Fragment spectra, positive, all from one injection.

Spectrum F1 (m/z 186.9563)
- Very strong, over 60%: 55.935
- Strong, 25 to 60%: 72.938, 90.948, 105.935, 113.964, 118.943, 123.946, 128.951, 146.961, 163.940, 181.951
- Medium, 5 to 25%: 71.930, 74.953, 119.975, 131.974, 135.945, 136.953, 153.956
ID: Reads as inorganic or metal-containing ion. Confidence 0.80. tR 6.7 min.

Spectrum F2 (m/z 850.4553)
- Very strong, over 60%: 850.456 [C42H69NNaO15+ (precursor)]
- Medium, 5 to 25%: 109.065 [C7H9O+], 222.093, 431.204 [C22H32NaO7+], 449.215 [C22H34NaO8+], 604.309 [C30H47NNaO10+], 622.319 [C30H49NNaO11+], 790.435 [C40H65NNaO13+], 805.398 [C40H62NaO15+]
- Weak, up to 5%: 83.050 [C5H7O+], 114.092 [C6H12NO+], 222.098, 303.329, 371.183 [C20H28NaO5+], 389.193 [C20H30NaO6+], 562.299 [C28H45NNaO9+], 705.117, 797.476
ID: [M+Na]+ of C42H69NO15; best candidate, uncertain: josamycin, COC1C(OC(C)=O)CC(=O)OC(C)CC=CC=CC(O)C(C)CC(CC=O)C1OC1OC(C)C(OC2CC(C)(O)C(OC(=O)CC(C)C)C(C)O2)C(N(C)C)C1O. Likely class: Carboxylic acids and derivatives. Confidence 0.65. tR 6.7 min.
Candidates for C42H69NO15 [M+Na]+, with the chance of each: josamycin, COC1C(OC(C)=O)CC(=O)OC(C)CC=CC=CC(O)C(C)CC(CC=O)C1OC1OC(C)C(OC2CC(C)(O)C(OC(=O)CC(C)C)C(C)O2)C(N(C)C)C1O 0.65; COC1C(OC(C)=O)CC(=O)OC(C)CC=CC=CC(O)C(C)CC(CC=O)C1OC1OC(C)C(OC2CC(C)(OC(=O)CC(C)C)C(O)C(C)O2)C(N(C)C)C1O 0.10; COC1C(OC(C)=O)CC(=O)OC(C)CC(O)C=CC=CC(C)CC(CC=O)C1OC1OC(C)C(OC2CC(C)(O)C(OC(=O)CC(C)C)C(C)O2)C(N(C)C)C1O 0.08; COC1C(O)CC(=O)OC(C)CC=CC=CC(OC(C)=O)C(C)CC(CC=O)C1OC1OC(C)C(OC2CC(C)(O)C(OC(=O)CC(C)C)C(C)O2)C(N(C)C)C1O 0.06; CCCCC(=O)OC1C(C)OC(OC2C(C)OC(OC3C(CC=O)CC(C)C(O)C=CC=CCC(C)OC(=O)CC(OC(C)=O)C3OC)C(O)C2N(C)C)CC1(C)O 0.05; not listed 0.06

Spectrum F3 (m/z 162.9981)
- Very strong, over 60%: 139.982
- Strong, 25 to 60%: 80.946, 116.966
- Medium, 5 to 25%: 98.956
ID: Reads as inorganic or metal-containing ion. Confidence 0.80. tR 6.7 min.

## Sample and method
Mass spectrometer: Q Exactive HF
Preparation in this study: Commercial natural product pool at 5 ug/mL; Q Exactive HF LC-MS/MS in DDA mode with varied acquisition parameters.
Material: commercial natural products pool
Method: DDA, MS2 resolution 120K
Dose: 5 ug/mL
Title: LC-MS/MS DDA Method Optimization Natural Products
